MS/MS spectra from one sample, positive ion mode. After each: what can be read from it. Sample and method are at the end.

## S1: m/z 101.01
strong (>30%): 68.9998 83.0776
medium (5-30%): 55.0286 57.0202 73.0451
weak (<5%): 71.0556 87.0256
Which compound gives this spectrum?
Likely inorganic or metal-containing ion. This scan alone may not settle the call. (p = 0.78). Eluted at 1.5 min.

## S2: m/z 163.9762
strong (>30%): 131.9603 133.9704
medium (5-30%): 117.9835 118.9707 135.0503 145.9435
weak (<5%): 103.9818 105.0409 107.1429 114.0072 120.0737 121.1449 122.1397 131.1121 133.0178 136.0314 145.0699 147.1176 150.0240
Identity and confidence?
Reads as iron adduct ion (FeC3H8O4+). This scan alone may not settle the call. (p = 0.87). Eluted at 6.3 min.

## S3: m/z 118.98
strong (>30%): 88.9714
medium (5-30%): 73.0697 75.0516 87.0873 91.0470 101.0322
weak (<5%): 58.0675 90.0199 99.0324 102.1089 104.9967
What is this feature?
Likely inorganic or metal-containing ion. This scan alone may not settle the call. (p = 0.78). Eluted at 0.8 min.

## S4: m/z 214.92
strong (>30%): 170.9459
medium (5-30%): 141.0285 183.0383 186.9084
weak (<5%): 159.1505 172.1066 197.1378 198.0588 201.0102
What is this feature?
Likely inorganic or metal-containing ion. This scan alone may not settle the call. (p = 0.78). Eluted at 1.6 min.

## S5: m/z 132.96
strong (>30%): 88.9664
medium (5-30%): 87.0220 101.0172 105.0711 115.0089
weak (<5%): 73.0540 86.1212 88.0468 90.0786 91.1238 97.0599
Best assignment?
Likely inorganic or metal-containing ion. This scan alone may not settle the call. (p = 0.78). Eluted at 0.6 min.

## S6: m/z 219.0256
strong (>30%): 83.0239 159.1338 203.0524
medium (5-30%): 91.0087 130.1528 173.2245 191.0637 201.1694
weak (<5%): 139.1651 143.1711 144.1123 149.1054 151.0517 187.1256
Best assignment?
Likely inorganic or metal-containing ion. This scan alone may not settle the call. (p = 0.78). Eluted at 1.9 min.

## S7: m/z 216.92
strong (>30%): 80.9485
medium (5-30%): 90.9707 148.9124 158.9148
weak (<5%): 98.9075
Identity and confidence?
Likely inorganic or metal-containing ion. (p = 0.65). Eluted at 1.8 min.

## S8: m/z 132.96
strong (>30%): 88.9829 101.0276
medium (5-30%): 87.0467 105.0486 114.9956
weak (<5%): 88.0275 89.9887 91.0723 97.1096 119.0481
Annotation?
Likely inorganic or metal-containing ion. This scan alone may not settle the call. (p = 0.78). Eluted at 1.5 min.

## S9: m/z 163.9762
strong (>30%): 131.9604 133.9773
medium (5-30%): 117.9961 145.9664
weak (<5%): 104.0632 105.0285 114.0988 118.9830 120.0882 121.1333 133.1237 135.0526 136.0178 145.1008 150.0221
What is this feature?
Likely inorganic or metal-containing ion. This scan alone may not settle the call. (p = 0.76). Eluted at 1.4 min.

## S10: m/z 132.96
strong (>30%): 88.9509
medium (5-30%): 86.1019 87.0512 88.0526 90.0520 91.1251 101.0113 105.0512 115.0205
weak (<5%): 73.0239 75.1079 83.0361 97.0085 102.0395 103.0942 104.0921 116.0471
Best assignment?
Likely inorganic or metal-containing ion. This scan alone may not settle the call. (p = 0.78). Eluted at 3.5 min.

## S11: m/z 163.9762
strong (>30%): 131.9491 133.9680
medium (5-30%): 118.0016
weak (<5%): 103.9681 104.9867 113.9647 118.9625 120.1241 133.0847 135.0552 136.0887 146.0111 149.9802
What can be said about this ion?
Likely inorganic or metal-containing ion. This scan alone may not settle the call. (p = 0.71). Eluted at 0.1 min.

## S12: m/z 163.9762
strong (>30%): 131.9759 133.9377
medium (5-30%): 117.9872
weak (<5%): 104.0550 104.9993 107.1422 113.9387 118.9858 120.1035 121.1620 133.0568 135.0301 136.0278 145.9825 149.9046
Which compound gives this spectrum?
Likely inorganic or metal-containing ion. This scan alone may not settle the call. (p = 0.68). Eluted at 0.9 min.

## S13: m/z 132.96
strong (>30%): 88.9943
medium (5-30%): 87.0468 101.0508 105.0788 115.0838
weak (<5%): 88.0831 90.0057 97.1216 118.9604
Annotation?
Likely inorganic or metal-containing ion. This scan alone may not settle the call. (p = 0.78). Eluted at 0.9 min.

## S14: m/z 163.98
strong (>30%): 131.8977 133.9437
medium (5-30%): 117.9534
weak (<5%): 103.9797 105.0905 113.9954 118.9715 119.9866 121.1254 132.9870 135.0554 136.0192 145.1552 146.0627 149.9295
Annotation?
Likely inorganic or metal-containing ion. (p = 0.80). Eluted at 0.9 min.

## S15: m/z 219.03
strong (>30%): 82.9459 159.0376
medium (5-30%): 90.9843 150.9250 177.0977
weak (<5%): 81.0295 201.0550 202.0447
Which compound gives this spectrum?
Likely inorganic or metal-containing ion. This scan alone may not settle the call. (p = 0.78). Eluted at 1.8 min.

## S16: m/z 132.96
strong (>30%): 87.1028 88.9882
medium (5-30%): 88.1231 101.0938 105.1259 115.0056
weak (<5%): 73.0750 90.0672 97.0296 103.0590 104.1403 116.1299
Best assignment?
Likely inorganic or metal-containing ion. This scan alone may not settle the call. (p = 0.78). Eluted at 5.6 min.

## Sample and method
Organism: Homo sapiens
Instrument: LTQ Orbitrap Velos (Thermo Scientific)
Material: maternal plasma
Title: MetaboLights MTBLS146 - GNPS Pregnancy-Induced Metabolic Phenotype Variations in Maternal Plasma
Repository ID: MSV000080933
